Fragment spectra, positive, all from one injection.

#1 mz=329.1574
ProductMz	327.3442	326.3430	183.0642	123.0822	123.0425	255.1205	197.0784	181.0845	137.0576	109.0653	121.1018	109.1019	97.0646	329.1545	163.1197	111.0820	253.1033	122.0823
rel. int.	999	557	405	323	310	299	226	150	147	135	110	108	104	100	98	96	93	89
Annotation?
Best ion formula, uncertain: C14H26NaO7+. This ion alone may not settle the call. It comes off at 10.0 min.

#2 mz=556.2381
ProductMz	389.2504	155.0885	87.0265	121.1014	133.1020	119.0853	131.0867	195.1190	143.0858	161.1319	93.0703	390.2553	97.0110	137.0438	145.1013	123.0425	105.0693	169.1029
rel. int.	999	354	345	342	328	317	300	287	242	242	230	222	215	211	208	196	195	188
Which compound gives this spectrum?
Best ion formula, uncertain: C26H38NO12+. This spectrum alone may not be enough to confirm it. It comes off at 10.1 min.

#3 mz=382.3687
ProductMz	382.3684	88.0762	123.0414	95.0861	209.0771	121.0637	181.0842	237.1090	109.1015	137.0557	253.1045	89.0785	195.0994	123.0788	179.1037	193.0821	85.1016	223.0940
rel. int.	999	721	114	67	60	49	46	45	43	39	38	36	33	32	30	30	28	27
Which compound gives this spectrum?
Fragments with one fitting formula: 109.1015 C8H13+, 95.0861 C7H11+, 88.0762 C4H10NO+. Formula candidates: C24H48NO2+, score 0.47. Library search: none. It comes off at 10.1 min.

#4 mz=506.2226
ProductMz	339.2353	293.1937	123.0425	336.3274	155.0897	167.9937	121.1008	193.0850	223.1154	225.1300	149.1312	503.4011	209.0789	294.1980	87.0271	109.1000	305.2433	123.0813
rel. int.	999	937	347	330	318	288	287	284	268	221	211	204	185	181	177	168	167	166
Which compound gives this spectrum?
Fragments with one fitting formula: 123.0813 C8H11O+, 121.1008 C9H13+. Formula: undetermined. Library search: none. It comes off at 10.1 min.

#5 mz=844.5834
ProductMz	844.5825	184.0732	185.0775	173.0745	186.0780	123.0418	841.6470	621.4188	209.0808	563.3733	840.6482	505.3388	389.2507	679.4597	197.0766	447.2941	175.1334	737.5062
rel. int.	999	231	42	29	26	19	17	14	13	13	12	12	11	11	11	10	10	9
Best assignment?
Best ion formula, uncertain: C49H83NO8P+. It comes off at 10.3 min.
Peaks:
- 175.1334: C9H19O3+
- 184.0732: C5H15NO4P+
- 209.0808: C11H13O4+
- 844.5825: precursor

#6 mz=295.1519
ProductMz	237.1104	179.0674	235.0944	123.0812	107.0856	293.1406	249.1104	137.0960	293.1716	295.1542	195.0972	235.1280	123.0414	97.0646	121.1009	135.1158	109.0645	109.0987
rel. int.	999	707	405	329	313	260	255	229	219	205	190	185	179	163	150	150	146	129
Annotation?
Tentatively Puromycin aminonucleoside, CN(C)c1ncnc2c1ncn2C1OC(CO)C(N)C1O (C12H18N6O3, [M+H]+). This spectrum alone may not be enough to confirm it. It comes off at 10.3 min.
Peaks:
- 97.0646: C6H9O+
- 107.0856: C8H11+
- 109.0645: C7H9O+
- 123.0812: C8H11O+
- 179.0674: C6H7N6O+
- 235.0944: C9H11N6O2+ (C3H8O lost)
- 237.1104: C9H13N6O2+ (C3H6O lost)
- 249.1104: C10H13N6O2+ (C2H6O lost)
- 295.1542: precursor
Chance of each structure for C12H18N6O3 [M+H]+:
- Puromycin aminonucleoside, CN(C)c1ncnc2c1ncn2C1OC(CO)C(N)C1O (0.55)
- CN(C)c1ncnc2c1ncn2C1OC(CO)C(O)C1N (0.04)
- other (0.41)

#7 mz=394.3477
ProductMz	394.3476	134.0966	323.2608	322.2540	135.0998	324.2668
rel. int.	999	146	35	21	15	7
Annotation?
[M+H]+ of C28H43N, probably DODPA, CC(C)(C)CC(C)(C)c1ccc(Nc2ccc(C(C)(C)CC(C)(C)C)cc2)cc1. It comes off at 10.3 min.
Peaks:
- 134.0966: C9H12N+
- 322.2540: C23H32N+ (C5H12 lost)
- 323.2608: C23H33N+•
- 394.3476: precursor
Chance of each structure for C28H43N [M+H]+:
- DODPA, CC(C)(C)CC(C)(C)c1ccc(Nc2ccc(C(C)(C)CC(C)(C)C)cc2)cc1 (0.71)
- CCCCCC(C)(C)c1ccc(Nc2ccc(C(C)(C)CCCCC)cc2)cc1 (0.12)
- CCC(C)(C)C(C)(C)c1ccc(Nc2ccc(C(C)(C)C(C)(C)CC)cc2)cc1 (0.04)
- other (0.13)

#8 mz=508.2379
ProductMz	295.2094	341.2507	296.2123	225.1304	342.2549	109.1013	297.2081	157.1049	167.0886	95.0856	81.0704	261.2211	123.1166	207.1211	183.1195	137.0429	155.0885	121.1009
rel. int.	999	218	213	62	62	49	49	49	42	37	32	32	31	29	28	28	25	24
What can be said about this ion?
Formula candidates: C26H38NO7S+, score 0.34. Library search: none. It comes off at 10.4 min.

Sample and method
Source given for the study: food metagenome
Acquired on: maXis
Preparation in this study: Ethanol extraction; C18 reversed-phase UHPLC; Bruker maXis Impact QTOF, positive polarity, LC-MS and LC-MS/MS.
Setting: Amazon food
Method: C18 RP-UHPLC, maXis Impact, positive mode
Food: Tuna with manoco
Extract: ethanol
Material: food
Study: UrbanizationGradient Foods
